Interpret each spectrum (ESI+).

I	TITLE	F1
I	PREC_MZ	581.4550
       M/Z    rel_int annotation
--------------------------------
  301.2148        100 C18H30NaO2+
  303.2293         34
  306.2806         15
  123.0427         14
  302.2168         14
  181.0866         11 C10H13O3+
  209.0811         11 C11H13O4+
  304.2324         10
  325.1607          9
  351.1786          8
  279.1599          8 C16H23O4+
  251.1225          7
  295.1526          7
  279.1219          7
  237.1099          7 C11H18NaO4+
  311.1478          7
  137.0587          7 C6H10NaO2+
  195.0998          7 C9H16NaO3+
  223.0946          6 C10H16NaO4+
  307.1507          6
  304.2621          6
  341.1548          6
  581.4612          6 precursor
  197.0814          6 C10H13O4+
  295.1157          6
  293.1384          5
  329.1567          5
  193.0836          5 C9H14NaO3+
-> Ion C36H62NaO4+, likely [M+Na]+ of C36H62O4; structure open. Likely class: Fatty Acyls. Elutes at 7.9 min.
Ranked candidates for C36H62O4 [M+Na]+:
FAHFA 18:2/18:2, CCCCCC=CCC=CCCCCCCCC(=O)OC(C=CCC=CCCCCC)CCCCCCC(=O)O 0.22
CCCCCC=CCC=CCCCCCCCC(=O)OC(C=CC=CCCCCCCCC(=O)O)CCCCC 0.12
CCCCCC=CCC=CCCCCCCCC(=O)OC(CC=CCC=CCCCCCCCC(=O)O)CCC 0.04
CCCCCC=CC=CC(CCCCCCCC(=O)O)OC(=O)CCCCCCCC=CCC=CCCCCC 0.03
not listed 0.59

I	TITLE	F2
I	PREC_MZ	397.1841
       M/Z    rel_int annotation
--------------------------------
  209.0790        100 C9H14NaO4+ (C9H16O4 lost)
  123.0416         83
  267.1225         56 C14H19O5+ (C4H11NaO3 lost)
  223.0939         53 C10H16NaO4+ (C8H14O4 lost)
  181.0841         42 C8H14NaO3+
  237.1107         39 C11H18NaO4+ (C7H12O4 lost)
  183.0645         38
  207.0972         36
  193.0859         31 C11H13O3+
  121.0628         26 C6H10NaO+
  179.1044         26 C9H16NaO2+
  239.0887         22
  397.1851         22 precursor
  249.1078         22
  191.0693         21 C9H12NaO3+
  395.2049         19
  177.0878         18
  165.0549         17  C9H9O3+
  394.3469         17
  269.1301         17
  205.0867         16 C12H13O3+ (C6H17NaO5 lost)
  281.1019         15
  323.1475         15 C15H24NaO6+ (C3H6O2 lost)
  395.1602         14
  255.1208         14 C11H20NaO5+ (C7H10O3 lost)
  124.0479         14
  225.0722         14
  197.0786         14 C8H14NaO4+
-> Ion C18H30NaO8+, likely [M+Na]+ of C18H30O8; structure open. A better scan would help confirm this. Elutes at 8.0 min.

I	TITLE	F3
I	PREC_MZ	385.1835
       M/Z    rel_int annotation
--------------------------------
  255.1223        100
  123.0418         78
  183.0648         52 C9H11O4+
  181.0847         36 C8H14NaO3+
  121.0630         31 C6H10NaO+
  137.0585         25 C6H10NaO2+
  197.0795         22 C8H14NaO4+ (C9H16O4 lost)
  179.1033         21
  225.0766         17
  385.1829         17 precursor
  237.1112         16 C11H18NaO4+ (C6H12O4 lost)
  195.0980         14
  253.1415         14 C12H22NaO4+ (C5H8O4 lost)
  139.0719         13
  209.0757         13
  197.1158         13 C9H18NaO3+ (C8H12O5 lost)
  165.0503         12
  383.2007         11
  164.0788         11
  223.0964          9
  179.0672          9
  107.0876          9
  125.0225          8
  193.0885          7
  253.1052          7 C11H18NaO5+ (C6H12O3 lost)
  239.0918          7
  256.1243          7
  151.0749          6 C9H11O2+
-> Tentative composition C17H30NaO8+. Elutes at 7.8 min.

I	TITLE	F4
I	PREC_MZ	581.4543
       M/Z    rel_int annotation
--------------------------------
  301.2144        100 C18H30NaO2+
  303.2307         29 C18H32NaO2+
  302.2162         17
  237.1110         12 C11H18NaO4+
  295.1530          9
  277.1427          8 C14H22NaO4+
  195.0997          8 C9H16NaO3+
  335.1877          8
  223.0935          7
  123.0422          7
  137.0587          7
  193.0846          7 C9H14NaO3+
  209.0779          6
  307.1539          6
  267.1170          6
  293.1759          6 C17H25O4+
  323.1491          6
  122.0979          6
  579.3635          6
  235.1264          6
  183.0609          6
  279.1234          5
  304.2336          5
  295.1130          5
  163.0738          4 C8H12NaO2+
  239.1250          4
  179.1063          4 C11H15O2+
  265.1090          4
-> Ion C36H62NaO4+, likely [M+Na]+ of C36H62O4; structure open. Likely class: Fatty Acyls. Elutes at 7.9 min.
Ranked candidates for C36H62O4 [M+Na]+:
FAHFA 18:2/18:2, CCCCCC=CCC=CCCCCCCCC(=O)OC(C=CCC=CCCCCC)CCCCCCC(=O)O 0.22
CCCCCC=CCC=CCCCCCCCC(=O)OC(C=CC=CCCCCCCCC(=O)O)CCCCC 0.12
CCCCCC=CCC=CCCCCCCCC(=O)OC(CC=CCC=CCCCCCCCC(=O)O)CCC 0.04
CCCCCC=CC=CC(CCCCCCCC(=O)O)OC(=O)CCCCCCCC=CCC=CCCCCC 0.03
not listed 0.59

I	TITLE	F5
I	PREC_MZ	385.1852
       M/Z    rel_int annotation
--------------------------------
  255.1220        100 C11H20NaO5+ (C6H10O3 lost)
  123.0427         60
  181.0860         40 C10H13O3+
  183.0626         34 C7H12NaO4+
  137.0573         29 C6H10NaO2+
  121.0630         28 C6H10NaO+
  195.1004         20 C9H16NaO3+ (C8H14O5 lost)
  253.1074         19
  383.2067         18
  165.0516         17
  179.0686         17 C8H12NaO3+
  385.1852         16 precursor
  138.0642         15
  197.0785         15 C8H14NaO4+ (C9H16O4 lost)
  237.1070         15
  209.0815         14 C11H13O4+ (C6H17NaO4 lost)
  125.0209         14 C4H6NaO3+
  223.0941         13 C10H16NaO4+ (C7H14O4 lost)
  179.1067         11 C11H15O2+
   95.0475         10 C4H8NaO+
  295.1564          9
  139.0363          9 C5H8NaO3+
  311.1469          9 C14H24NaO6+ (C3H6O2 lost)
  139.0741          9 C6H12NaO2+
  256.1285          9
  177.0899          9 C9H14NaO2+
  163.0704          8
  221.1202          8
-> Tentative composition C17H30NaO8+. Elutes at 7.8 min.

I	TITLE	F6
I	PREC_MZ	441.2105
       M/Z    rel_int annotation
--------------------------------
  123.0422        100
  237.1125         50 C13H17O4+
  137.0561         30
  253.1049         30 C11H18NaO5+ (C9H16O4 lost)
  181.0840         29 C8H14NaO3+
  195.1000         28 C9H16NaO3+
  179.0685         27 C8H12NaO3+
  223.0950         26 C10H16NaO4+
  251.1264         21 C12H20NaO4+ (C8H14O5 lost)
  255.1213         21 C11H20NaO5+ (C9H14O4 lost)
  209.0775         20
  267.1223         19
  441.2123         19 precursor
  121.0639         19
  179.1057         18 C9H16NaO2+
  164.0799         17
  197.0782         17 C8H14NaO4+
  193.0826         16
  221.1136         15
  177.0865         15
  235.1293         15
  438.4060         15
  309.1645         14
  139.0719         14
  311.1464         14 C14H24NaO6+ (C6H10O3 lost)
  351.1748         13
  295.1530         13 C14H24NaO5+ (C6H10O4 lost)
  225.0771         13 C11H13O5+
-> Ion C20H34NaO9+, likely [M+Na]+ of C20H34O9; structure open. Elutes at 7.7 min.

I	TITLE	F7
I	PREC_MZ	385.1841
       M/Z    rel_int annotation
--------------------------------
  255.1204        100 C11H20NaO5+ (C6H10O3 lost)
  183.0641         59 C7H12NaO4+
  123.0422         45
  121.0622         36 C6H10NaO+
  137.0584         33 C6H10NaO2+
  197.0813         21 C10H13O4+ (C7H17NaO4 lost)
  179.0696         20
  195.0996         18 C9H16NaO3+ (C8H14O5 lost)
  179.1048         15 C9H16NaO2+
  237.1079         14
  181.0821         14
  253.1046         13 C11H18NaO5+ (C6H12O3 lost)
  311.1459         12
  383.1960         11
  125.0223         10 C4H6NaO3+
  223.0950          9 C10H16NaO4+ (C7H14O4 lost)
  256.1236          9
  164.0819          9
  165.0530          8 C7H10NaO3+
  138.0634          8
  153.0519          8 C6H10NaO3+
  225.0757          7
   80.1005          7
  221.1149          7 C11H18NaO3+ (C6H12O5 lost)
  235.1279          6
  149.0552          6
  253.1414          6 C12H22NaO4+ (C5H8O4 lost)
  385.1891          6
-> Tentative composition C17H30NaO8+. Elutes at 7.9 min.

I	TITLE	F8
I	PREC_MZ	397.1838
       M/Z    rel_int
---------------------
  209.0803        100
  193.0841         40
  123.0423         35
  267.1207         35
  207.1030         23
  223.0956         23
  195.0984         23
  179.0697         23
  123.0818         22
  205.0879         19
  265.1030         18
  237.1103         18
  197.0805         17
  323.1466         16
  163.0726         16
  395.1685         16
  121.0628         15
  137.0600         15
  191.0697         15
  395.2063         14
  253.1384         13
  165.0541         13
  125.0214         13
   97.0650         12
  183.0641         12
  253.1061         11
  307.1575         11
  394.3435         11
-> The ion is C18H30NaO8+. A better scan would help confirm this. Elutes at 7.7 min.

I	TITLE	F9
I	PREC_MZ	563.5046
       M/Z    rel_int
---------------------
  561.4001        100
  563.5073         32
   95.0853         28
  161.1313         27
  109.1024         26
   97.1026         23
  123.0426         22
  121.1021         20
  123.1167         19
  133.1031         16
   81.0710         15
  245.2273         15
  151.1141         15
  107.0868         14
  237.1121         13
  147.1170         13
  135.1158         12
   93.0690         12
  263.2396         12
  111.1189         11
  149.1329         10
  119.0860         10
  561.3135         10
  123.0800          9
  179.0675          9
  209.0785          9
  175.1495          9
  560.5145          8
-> Tentative composition C36H67O4+. The call may need more than this one scan. Elutes at 7.9 min.

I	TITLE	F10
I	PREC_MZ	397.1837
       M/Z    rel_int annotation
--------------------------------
  209.0786        100 C9H14NaO4+ (C9H16O4 lost)
  123.0426         83
  207.1006         81 C10H16NaO3+ (C8H14O5 lost)
  397.1824         62 precursor
  395.2056         55
  193.0866         54 C11H13O3+
  223.0958         48
  181.0861         44 C10H13O3+
  267.1227         41 C14H19O5+ (C4H11NaO3 lost)
  249.1099         33 C12H18NaO4+ (C6H12O4 lost)
  237.1085         33
  163.0725         33 C8H12NaO2+
  137.0562         31
  283.1166         30 C12H20NaO6+ (C6H10O2 lost)
  337.1643         29 C16H26NaO6+ (C2H4O2 lost)
  169.0521         27
  395.2589         26
  183.0638         26 C7H12NaO4+
  191.0667         25
  394.3516         24
  121.0615         23
  211.0950         22 C9H16NaO4+ (C9H14O4 lost)
  323.1482         22 C15H24NaO6+ (C3H6O2 lost)
  395.1640         22
  251.1235         22
  179.0677         21 C8H12NaO3+
  139.0761         21 C8H11O2+
  197.0808         21 C10H13O4+
-> Ion C18H30NaO8+, likely [M+Na]+ of C18H30O8; structure open. A better scan would help confirm this. Elutes at 7.8 min.

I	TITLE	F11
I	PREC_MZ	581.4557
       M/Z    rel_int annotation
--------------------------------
  301.2150        100 C18H30NaO2+
  303.2304         29 C18H32NaO2+
  302.2206         21
  123.0421         12
  279.1183          7
  237.1113          7 C11H18NaO4+
  181.0834          6 C8H14NaO3+
  329.1547          6
  323.1440          6
  193.0832          5 C9H14NaO3+
  304.2316          5
  191.0705          5 C11H11O3+
  255.1216          5
  267.1176          5
  179.0697          5
  221.1177          5 C13H17O3+
  137.0602          5  C8H9O2+
  122.0980          4
  295.1489          4
  579.3285          4
  311.1514          4
  179.1045          4
  341.1582          4
  391.2122          4
  121.0641          4
  337.1654          4
  109.1014          3
  209.0837          3
-> Ion C36H62NaO4+, likely [M+Na]+ of C36H62O4; structure open. Elutes at 7.9 min.
Ranked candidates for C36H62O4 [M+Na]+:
FAHFA 18:2/18:2, CCCCCC=CCC=CCCCCCCCC(=O)OC(C=CCC=CCCCCC)CCCCCCC(=O)O 0.22
CCCCCC=CCC=CCCCCCCCC(=O)OC(C=CC=CCCCCCCCC(=O)O)CCCCC 0.12
CCCCCC=CCC=CCCCCCCCC(=O)OC(CC=CCC=CCCCCCCCC(=O)O)CCC 0.04
CCCCCC=CC=CC(CCCCCCCC(=O)O)OC(=O)CCCCCCCC=CCC=CCCCCC 0.03
not listed 0.59

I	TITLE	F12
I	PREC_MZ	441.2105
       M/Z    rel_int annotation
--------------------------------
  237.1109        100 C11H18NaO4+
  255.1214         65 C11H20NaO5+ (C9H14O4 lost)
  181.0820         57
  137.0592         56  C8H9O2+
  123.0416         56
  121.0623         47 C6H10NaO+
  193.0844         43 C9H14NaO3+
  197.0795         38 C8H14NaO4+
  439.2328         37
  251.1253         37 C12H20NaO4+ (C8H14O5 lost)
  183.0637         36 C7H12NaO4+
  267.1228         33 C14H19O5+ (C6H15NaO4 lost)
  311.1486         32
  441.2062         30 precursor
  179.1036         29
  221.1149         28 C11H18NaO3+
  283.1174         28
  223.0975         28 C12H15O4+
  309.1312         27 C14H22NaO6+ (C6H12O3 lost)
  179.0707         26 C10H11O3+
  253.1053         26 C11H18NaO5+ (C9H16O4 lost)
  235.1282         25
  122.0956         24
  139.0721         22
  209.0789         22 C9H14NaO4+
  253.1398         21
  237.1425         21
  177.0896         21 C9H14NaO2+
-> Ion C20H34NaO9+, likely [M+Na]+ of C20H34O9; structure open. A better scan would help confirm this. Elutes at 7.7 min.

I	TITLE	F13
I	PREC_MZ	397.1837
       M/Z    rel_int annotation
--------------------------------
  209.0776        100
  123.0420         91
  267.1231         50 C14H19O5+ (C4H11NaO3 lost)
   97.0647         47   C6H9O+
  207.0996         47 C10H16NaO3+ (C8H14O5 lost)
  109.0644         42   C7H9O+
  223.0937         37
  251.0884         31
  181.0836         31 C8H14NaO3+
  183.0642         30 C7H12NaO4+
  195.1020         30 C11H15O3+
  121.0641         29
  237.1105         29 C11H18NaO4+ (C7H12O4 lost)
  193.0825         29
  397.1826         24 precursor
  137.0589         22
  197.0781         21 C8H14NaO4+
  163.0715         19
  251.1262         19 C12H20NaO4+ (C6H10O4 lost)
  253.1433         19 C14H21O4+ (C4H9NaO4 lost)
  165.0851         18
  191.0687         17 C9H12NaO3+
  309.2142         17
  177.0864         16
  395.2066         16
  323.1508         16 C17H23O6+ (CH7NaO2 lost)
  395.1582         16
  337.1618         15
-> Ion C18H30NaO8+, likely [M+Na]+ of C18H30O8; structure open. A better scan would help confirm this. Elutes at 8.0 min.

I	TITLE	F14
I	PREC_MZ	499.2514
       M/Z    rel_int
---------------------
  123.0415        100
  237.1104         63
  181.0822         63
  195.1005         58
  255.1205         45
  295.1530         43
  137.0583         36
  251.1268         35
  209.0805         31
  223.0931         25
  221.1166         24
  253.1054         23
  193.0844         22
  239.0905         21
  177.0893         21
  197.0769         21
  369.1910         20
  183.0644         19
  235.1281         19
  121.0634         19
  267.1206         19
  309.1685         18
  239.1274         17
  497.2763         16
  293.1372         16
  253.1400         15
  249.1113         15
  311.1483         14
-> No confident formula. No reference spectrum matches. Elutes at 8.0 min.

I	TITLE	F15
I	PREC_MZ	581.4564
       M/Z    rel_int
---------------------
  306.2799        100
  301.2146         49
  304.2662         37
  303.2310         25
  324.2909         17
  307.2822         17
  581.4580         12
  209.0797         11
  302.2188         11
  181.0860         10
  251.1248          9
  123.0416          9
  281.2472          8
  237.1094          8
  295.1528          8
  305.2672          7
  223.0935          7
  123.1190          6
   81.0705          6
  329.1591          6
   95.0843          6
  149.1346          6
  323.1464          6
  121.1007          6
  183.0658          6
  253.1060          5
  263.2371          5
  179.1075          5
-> Tentative composition C36H62NaO4+. A better scan would help confirm this. Some main peaks are unassigned, so the spectrum may be mixed. Elutes at 7.9 min.

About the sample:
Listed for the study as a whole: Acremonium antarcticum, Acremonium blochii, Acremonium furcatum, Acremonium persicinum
Acquired on: impact HD
Preparation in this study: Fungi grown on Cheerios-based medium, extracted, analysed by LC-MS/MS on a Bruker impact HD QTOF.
Method: LC-MS/MS, Bruker impact HD
Medium: Cheerios-based medium
Title: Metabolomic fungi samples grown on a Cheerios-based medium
Keywords: Metabolomic, fungi, Microbes, Cheerios
